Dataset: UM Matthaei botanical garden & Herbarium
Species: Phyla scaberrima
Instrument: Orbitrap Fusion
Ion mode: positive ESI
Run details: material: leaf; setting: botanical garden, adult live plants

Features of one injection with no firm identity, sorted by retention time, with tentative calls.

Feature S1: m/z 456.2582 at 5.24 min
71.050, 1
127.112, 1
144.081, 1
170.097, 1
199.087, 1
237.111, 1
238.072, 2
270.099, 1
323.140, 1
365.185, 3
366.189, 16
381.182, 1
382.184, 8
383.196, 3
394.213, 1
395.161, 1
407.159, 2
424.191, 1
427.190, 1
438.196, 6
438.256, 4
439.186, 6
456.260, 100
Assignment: Tentative composition C26H35N2O5+. The selected precursor is its M+1 isotope peak.

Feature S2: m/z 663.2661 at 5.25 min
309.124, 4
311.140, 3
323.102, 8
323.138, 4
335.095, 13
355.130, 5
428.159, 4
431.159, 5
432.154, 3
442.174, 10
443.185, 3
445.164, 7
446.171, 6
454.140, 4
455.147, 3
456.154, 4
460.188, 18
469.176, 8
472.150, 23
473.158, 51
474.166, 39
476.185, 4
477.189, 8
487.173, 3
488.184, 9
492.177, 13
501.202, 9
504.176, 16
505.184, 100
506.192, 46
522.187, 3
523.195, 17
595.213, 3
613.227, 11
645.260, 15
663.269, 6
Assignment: Tentative composition C34H39N4O10+. (p = 0.50).
Annotated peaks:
309.124 C18H17N2O3+
323.102 C18H15N2O4+
323.138 C19H19N2O3+
335.095 C23H13NO2+•
355.130 C19H19N2O5+
431.159 C25H23N2O5+
446.171 C25H24N3O5+
460.188 C26H26N3O5+
469.176 C28H25N2O5+ (C6H14N2O5 lost)
472.150 C26H22N3O6+ (C8H17NO4 lost)
473.158 C26H23N3O6+•
474.166 C26H24N3O6+ (C8H15NO4 lost)
492.177 C26H26N3O7+ (C8H13NO3 lost)
501.202 C29H29N2O6+ (C5H10N2O4 lost)
504.176 C27H26N3O7+ (C7H13NO3 lost)
505.184 C27H27N3O7+•
506.192 C27H28N3O7+ (C7H11NO3 lost)
523.195 C27H29N3O8+•
663.269 C34H39N4O10+ precursor

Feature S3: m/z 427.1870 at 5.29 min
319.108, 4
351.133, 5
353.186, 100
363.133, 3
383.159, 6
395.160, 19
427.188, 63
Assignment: Tentative composition C23H27N2O6+. A better scan would help confirm this. (p = 0.72).
Annotated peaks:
351.133 C20H19N2O4+ (C3H8O2 lost)
353.186 C21H25N2O3+ (C2H2O3 lost)
395.160 C22H23N2O5+ (CH4O lost)
427.188 C23H27N2O6+ precursor

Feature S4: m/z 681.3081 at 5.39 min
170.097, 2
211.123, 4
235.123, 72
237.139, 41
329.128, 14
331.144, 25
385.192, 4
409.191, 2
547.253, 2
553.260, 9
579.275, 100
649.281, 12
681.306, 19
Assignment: Tentative composition C32H50NaO14+. A better scan would help confirm this.

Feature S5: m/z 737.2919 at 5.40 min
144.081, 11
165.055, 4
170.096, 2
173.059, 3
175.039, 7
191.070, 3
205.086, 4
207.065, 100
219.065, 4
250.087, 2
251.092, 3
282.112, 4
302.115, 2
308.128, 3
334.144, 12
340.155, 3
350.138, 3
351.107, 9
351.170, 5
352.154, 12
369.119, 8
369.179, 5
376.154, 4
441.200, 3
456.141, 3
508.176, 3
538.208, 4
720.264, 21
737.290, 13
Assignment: Tentative composition C38H45N2O13+. This ion alone may not settle the call. (p = 0.71).
Annotated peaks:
144.081 C10H10N+
175.039 C10H7O3+
207.065 C11H11O4+
282.112 C17H16NO3+
334.144 C21H20NO3+
351.107 C17H19O8+
351.170 C21H23N2O3+
352.154 C21H22NO4+
369.119 C17H21O9+
376.154 C23H22NO4+
538.208 C29H32NO9+ (C9H13NO4 lost)
720.264 C38H42NO13+ (NH3 lost)
737.290 C38H45N2O13+ precursor

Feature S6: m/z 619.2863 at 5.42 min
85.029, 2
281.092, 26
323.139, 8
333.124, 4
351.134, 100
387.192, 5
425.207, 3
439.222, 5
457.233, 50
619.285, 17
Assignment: Tentative composition C31H43N2O11+. This ion alone may not settle the call. (p = 0.70).
Annotated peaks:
281.092 C16H13N2O3+
323.139 C19H19N2O3+
333.124 C20H17N2O3+
351.134 C20H19N2O4+
387.192 C21H27N2O5+
439.222 C25H31N2O5+ (C6H12O6 lost)
457.233 C25H33N2O6+ (C6H10O5 lost)
619.285 C31H43N2O11+ precursor

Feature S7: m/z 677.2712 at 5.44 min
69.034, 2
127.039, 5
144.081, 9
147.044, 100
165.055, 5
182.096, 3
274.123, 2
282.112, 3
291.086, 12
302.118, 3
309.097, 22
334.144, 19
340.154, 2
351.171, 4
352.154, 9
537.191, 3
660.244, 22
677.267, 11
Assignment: Ion C36H41N2O11+, likely [M+H]+ of C36H40N2O11; structure open. (p = 0.74).
Annotated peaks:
127.039 C6H7O3+
144.081 C10H10N+
147.044 C9H7O2+
165.055 C9H9O3+
291.086 C15H15O6+
309.097 C15H17O7+
334.144 C21H20NO3+
352.154 C21H22NO4+
660.244 C36H38NO11+ (NH3 lost)
677.267 C36H41N2O11+ precursor

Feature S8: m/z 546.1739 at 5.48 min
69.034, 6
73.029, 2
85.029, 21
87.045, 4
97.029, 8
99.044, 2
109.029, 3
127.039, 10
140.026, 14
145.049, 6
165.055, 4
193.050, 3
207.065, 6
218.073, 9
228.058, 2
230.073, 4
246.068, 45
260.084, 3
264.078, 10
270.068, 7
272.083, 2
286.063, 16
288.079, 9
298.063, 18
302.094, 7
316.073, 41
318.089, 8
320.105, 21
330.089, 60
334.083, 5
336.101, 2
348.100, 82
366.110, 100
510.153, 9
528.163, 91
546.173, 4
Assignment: Tentative composition C28H29NNaO9+. This ion alone may not settle the call. (p = 0.76).
Annotated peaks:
69.034 C4H5O+
85.029 C4H5O2+
87.045 C4H7O2+
97.029 C5H5O2+
127.039 C6H7O3+
145.049 C6H9O4+
165.055 C9H9O3+
207.065 C11H11O4+
246.068 C17H10O2+•
264.078 C18H11NNa+
288.079 C20H11NNa+
302.094 C21H13NNa+
316.073 C20H12O4+•
318.089 C21H13NNaO+
320.105 C21H15NNaO+
330.089 C21H14O4+•
334.083 C21H13NNaO2+
348.100 C22H15NNaO2+ (C6H14O7 lost)
366.110 C22H17NNaO3+ (C6H12O6 lost)
528.163 C28H27NNaO8+ (H2O lost)
546.173 C28H29NNaO9+ precursor

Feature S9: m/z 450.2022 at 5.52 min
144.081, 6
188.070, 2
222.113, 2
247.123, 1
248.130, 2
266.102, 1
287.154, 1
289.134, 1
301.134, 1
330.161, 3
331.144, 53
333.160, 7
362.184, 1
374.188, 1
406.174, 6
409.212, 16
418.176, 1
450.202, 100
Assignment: Tentative composition C25H28N3O5+. (p = 0.58).
Annotated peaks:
144.081 C10H10N+
330.161 C21H20N3O+ (C4H8O4 lost)
331.144 C21H19N2O2+ (C4H9NO3 lost)
333.160 C21H21N2O2+ (C4H7NO3 lost)
450.202 C25H28N3O5+ precursor

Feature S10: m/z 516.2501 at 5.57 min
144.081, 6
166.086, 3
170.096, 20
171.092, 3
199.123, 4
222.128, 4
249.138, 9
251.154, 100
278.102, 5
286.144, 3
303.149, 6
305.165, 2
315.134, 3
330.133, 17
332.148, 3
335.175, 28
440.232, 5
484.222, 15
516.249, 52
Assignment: Fragments with one fitting formula: 170.096 C12H12N+, 144.081 C10H10N+.

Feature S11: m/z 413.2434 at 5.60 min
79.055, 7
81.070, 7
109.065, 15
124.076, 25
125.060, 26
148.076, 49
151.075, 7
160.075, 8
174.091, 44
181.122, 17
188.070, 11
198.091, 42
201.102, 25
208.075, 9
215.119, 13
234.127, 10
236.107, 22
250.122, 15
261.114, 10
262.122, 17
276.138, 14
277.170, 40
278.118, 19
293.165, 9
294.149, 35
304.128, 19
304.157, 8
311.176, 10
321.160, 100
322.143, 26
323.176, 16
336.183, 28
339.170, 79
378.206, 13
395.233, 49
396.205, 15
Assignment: Ion C24H33N2O4+, likely [M+H]+ of C24H32N2O4; structure open. (p = 0.77).
Annotated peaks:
79.055 C6H7+
81.070 C6H9+
109.065 C7H9O+
124.076 C7H10NO+
125.060 C7H9O2+
148.076 C9H10NO+
151.075 C9H11O2+
160.075 C10H10NO+
174.091 C11H12NO+
181.122 C11H17O2+
188.070 C11H10NO2+
198.091 C13H12NO+
201.102 C12H13N2O+
215.119 C13H15N2O+ (C11H18O3 lost)
234.127 C17H16N+ (C7H17NO4 lost)
236.107 C16H14NO+ (C8H19NO3 lost)
250.122 C17H16NO+ (C7H17NO3 lost)
277.170 C19H21N2+ (C5H12O4 lost)
293.165 C19H21N2O+ (C5H12O3 lost)
294.149 C19H20NO2+ (C5H13NO2 lost)
311.176 C19H23N2O2+ (C5H10O2 lost)
323.176 C20H23N2O2+ (C4H10O2 lost)
336.183 C21H24N2O2+•
339.170 C20H23N2O3+ (C4H10O lost)
378.206 C24H28NO3+ (H2O + NH3 lost)
395.233 C24H31N2O3+ (H2O lost)

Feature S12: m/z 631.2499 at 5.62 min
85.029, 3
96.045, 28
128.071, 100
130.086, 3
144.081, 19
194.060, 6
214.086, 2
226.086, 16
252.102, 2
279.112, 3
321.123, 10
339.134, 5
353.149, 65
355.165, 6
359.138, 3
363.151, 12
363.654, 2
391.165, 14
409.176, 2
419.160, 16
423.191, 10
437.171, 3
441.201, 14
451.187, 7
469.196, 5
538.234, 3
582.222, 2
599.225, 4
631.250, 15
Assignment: Candidate ion formulas, none certain: C31H39N2O12+, score 0.28. Fragments with one fitting formula: 144.081 C10H10N+, 128.071 C6H10NO2+, 96.045 C5H6NO+.

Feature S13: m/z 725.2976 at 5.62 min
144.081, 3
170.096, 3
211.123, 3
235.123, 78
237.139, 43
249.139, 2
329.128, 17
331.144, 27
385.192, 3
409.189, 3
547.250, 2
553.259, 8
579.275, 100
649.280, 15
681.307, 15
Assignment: Candidate ion formulas, none certain: C30H49N2O18+, score 0.52. The first would be C30H45NO18 as [M+NH4]+. If C30H49N2O18+: main product ions: 681.307 C29H49N2O16+, 649.280 C28H45N2O15+, 579.275 C25H43N2O13+, 553.259 C23H41N2O13+, 331.144 C21H19N2O2+, 329.128 C21H17N2O2+, 237.139 C16H17N2+, 235.123 C16H15N2+. Precursor loses CO2 to 681.307.

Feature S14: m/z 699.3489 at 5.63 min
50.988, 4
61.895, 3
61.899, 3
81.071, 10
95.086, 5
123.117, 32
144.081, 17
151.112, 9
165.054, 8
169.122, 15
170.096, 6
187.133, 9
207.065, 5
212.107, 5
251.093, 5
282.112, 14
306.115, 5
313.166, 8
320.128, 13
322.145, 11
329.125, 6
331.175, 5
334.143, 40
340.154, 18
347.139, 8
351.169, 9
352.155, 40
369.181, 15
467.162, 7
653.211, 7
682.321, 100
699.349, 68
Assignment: Candidate ion formulas, none certain: C38H50ClF2N4O4+, score 0.09. Fragments with one fitting formula: 170.096 C12H12N+, 169.122 C10H17O2+, 151.112 C10H15O+, 144.081 C10H10N+, 123.117 C9H15+.

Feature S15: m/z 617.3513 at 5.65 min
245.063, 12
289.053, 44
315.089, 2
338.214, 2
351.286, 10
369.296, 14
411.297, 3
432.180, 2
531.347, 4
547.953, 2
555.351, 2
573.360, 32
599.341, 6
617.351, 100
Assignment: Ion C29H54NaO12+, likely [M+Na]+ of C29H54O12; structure open. (p = 0.88).
Annotated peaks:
245.063 C8H14NaO7+
289.053 C9H14NaO9+
351.286 C20H40NaO3+
411.297 C20H43O8+
555.351 C28H52NaO9+ (CH2O3 lost)
573.360 C28H54NaO10+ (CO2 lost)
599.341 C29H52NaO11+ (H2O lost)
617.351 C29H54NaO12+ precursor
